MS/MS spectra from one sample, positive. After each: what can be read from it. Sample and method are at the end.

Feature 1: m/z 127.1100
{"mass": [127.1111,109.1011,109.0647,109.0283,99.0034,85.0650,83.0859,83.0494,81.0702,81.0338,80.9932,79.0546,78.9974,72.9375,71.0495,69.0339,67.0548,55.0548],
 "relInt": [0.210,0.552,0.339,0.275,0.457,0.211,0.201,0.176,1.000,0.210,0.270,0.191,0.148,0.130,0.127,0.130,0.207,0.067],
 "label": ["precursor","C8H13+ loss of H2O","","","","C5H9O+ loss of C3H6","C6H11+ loss of C2H4O","C5H7O+ loss of C3H8","C6H9+ loss of C2H6O","","","C6H7+ loss of C2H8O","","","C4H7O+ loss of C4H8","C4H5O+ loss of C4H10","C5H7+ loss of C3H8O","C4H7+ loss of C4H8O"]}
Interpretation: Likely formula C8H14O ([M+H]+, ion C8H15O+). Confidence 0.75. tR 123 s.

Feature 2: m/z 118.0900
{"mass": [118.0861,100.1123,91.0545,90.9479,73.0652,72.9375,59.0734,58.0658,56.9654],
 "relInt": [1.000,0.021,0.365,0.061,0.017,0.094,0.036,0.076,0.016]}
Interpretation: No confident formula. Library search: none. tR 125 s.

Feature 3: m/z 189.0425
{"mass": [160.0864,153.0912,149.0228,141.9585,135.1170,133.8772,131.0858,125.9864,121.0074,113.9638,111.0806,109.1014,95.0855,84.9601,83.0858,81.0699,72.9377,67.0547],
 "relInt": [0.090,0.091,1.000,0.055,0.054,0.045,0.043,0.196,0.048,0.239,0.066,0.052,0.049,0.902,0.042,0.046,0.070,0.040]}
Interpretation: No confident formula. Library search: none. tR 129 s.

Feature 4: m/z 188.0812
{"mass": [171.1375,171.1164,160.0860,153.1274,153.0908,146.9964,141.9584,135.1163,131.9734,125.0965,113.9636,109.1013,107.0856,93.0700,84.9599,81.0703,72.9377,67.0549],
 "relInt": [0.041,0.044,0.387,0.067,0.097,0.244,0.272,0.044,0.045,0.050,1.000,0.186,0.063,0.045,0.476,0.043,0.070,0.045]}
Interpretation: Mass differences fit CO to 160.0860. Small ions: 109.1013 C8H13+. No confident formula. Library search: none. tR 137 s.

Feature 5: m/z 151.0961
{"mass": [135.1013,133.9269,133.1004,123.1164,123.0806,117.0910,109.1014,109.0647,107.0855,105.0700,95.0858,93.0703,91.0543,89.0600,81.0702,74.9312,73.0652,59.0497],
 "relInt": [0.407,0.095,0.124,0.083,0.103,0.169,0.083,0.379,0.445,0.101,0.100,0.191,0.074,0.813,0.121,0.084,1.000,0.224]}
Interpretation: Likely formula C6H14O4 ([M+H]+, ion C6H15O4+). tR 166 s.

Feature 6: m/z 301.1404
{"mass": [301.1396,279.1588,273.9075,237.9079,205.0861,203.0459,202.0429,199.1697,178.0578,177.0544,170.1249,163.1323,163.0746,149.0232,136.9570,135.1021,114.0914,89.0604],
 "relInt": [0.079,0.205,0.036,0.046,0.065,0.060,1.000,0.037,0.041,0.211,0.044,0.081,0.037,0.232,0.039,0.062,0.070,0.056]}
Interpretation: Small ions: 163.1323 C8H19O3+, 89.0604 C4H9O2+. Candidate ion formulas, none certain: C18H21O4+ (score 0.32, explains 60%). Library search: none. tR 191 s.

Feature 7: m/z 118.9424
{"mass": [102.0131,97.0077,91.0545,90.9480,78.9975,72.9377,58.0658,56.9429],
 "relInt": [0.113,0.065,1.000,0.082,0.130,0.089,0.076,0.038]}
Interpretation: No confident formula. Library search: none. tR 231 s.

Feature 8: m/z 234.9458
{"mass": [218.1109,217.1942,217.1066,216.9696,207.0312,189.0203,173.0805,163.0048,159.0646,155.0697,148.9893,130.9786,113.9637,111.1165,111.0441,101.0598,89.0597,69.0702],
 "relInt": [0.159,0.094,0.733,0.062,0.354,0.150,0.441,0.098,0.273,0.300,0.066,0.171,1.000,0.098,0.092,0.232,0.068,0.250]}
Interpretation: No confident formula. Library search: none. tR 256 s.

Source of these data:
Organisms in the study include: Bacteria, Fungi
Mass spectrometer: Q Exactive Plus
Study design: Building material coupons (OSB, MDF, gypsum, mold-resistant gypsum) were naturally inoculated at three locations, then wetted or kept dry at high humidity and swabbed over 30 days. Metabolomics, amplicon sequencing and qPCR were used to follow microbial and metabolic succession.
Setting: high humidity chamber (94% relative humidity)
Material: building material coupon swab
Dataset: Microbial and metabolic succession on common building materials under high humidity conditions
